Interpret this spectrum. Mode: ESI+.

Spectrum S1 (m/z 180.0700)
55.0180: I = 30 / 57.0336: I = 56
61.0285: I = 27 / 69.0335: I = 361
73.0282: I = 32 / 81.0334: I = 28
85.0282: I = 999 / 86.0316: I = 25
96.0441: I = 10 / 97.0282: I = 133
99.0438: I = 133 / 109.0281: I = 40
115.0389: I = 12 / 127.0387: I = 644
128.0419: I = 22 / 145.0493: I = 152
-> By mass alone: 57.0336 C3H5O+. Observed at 83 s.

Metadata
Listed for the study as a whole: Bacteria, Fungi
Mass spectrometer: Q Exactive Plus
Study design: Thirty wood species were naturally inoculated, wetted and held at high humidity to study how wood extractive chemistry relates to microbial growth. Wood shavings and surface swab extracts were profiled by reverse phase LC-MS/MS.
Material: wood shavings extract
Method: reverse phase LC-MS/MS, Q Exactive Plus
Extract: 50% methanol soak
Data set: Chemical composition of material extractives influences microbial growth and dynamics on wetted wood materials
